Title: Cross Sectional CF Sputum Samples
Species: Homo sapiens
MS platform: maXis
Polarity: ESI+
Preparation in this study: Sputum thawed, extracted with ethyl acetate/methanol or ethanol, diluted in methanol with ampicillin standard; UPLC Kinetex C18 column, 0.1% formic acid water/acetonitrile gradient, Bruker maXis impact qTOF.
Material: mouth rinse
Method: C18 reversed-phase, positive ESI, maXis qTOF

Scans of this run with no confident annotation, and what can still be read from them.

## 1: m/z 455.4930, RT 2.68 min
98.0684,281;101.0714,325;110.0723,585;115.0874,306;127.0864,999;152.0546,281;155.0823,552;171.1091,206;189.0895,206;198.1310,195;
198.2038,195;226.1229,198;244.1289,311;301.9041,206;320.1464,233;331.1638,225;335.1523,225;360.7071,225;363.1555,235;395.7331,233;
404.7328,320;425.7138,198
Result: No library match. No confident formula. Small ions: 115.0874 C5H11N2O+, 101.0714 C4H9N2O+.

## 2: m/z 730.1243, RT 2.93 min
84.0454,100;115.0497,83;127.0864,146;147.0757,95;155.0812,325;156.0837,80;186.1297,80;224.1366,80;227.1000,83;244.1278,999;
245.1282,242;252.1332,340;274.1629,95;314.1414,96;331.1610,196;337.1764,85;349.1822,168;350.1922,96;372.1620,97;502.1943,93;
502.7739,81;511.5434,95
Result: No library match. No confident formula. Small ions: 147.0757 C5H11N2O3+, 115.0497 C4H7N2O2+, 84.0454 C4H6NO+.

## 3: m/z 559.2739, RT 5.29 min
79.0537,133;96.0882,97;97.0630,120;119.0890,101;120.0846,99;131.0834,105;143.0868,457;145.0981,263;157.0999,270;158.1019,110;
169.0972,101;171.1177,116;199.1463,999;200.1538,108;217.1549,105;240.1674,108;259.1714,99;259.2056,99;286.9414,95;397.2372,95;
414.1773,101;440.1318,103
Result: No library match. No confident formula. Small ions: 171.1177 C13H15+, 79.0537 C6H7+.

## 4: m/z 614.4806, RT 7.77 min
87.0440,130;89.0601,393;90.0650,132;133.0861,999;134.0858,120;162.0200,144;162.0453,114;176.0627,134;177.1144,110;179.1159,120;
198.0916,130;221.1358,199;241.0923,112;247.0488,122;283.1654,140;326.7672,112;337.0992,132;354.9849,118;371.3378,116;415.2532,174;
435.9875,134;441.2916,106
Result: Ion formula probably C31H68NO10+.
Chance of each structure for C31H64O10 [M+NH4]+: CCCCCCCCCCCCCOCCOCCOCCOCCOCCOCCOCCOCCOCCO, p=0.20; something else, p=0.80

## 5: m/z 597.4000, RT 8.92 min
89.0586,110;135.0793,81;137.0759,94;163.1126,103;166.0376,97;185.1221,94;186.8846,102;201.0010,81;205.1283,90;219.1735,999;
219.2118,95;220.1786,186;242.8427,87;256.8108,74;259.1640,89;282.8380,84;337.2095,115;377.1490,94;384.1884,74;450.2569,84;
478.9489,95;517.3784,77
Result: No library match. No confident formula. Small ions: 163.1126 C11H15O+, 89.0586 C4H9O2+.

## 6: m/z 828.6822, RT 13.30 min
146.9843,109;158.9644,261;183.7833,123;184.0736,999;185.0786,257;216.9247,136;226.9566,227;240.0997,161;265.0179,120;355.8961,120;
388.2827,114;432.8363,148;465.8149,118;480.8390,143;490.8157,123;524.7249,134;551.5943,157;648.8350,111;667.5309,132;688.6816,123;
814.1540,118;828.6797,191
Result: Ion formula probably C48H95NO7P+. A better scan would help confirm this. Much of the strong signal is not assigned to this ion.
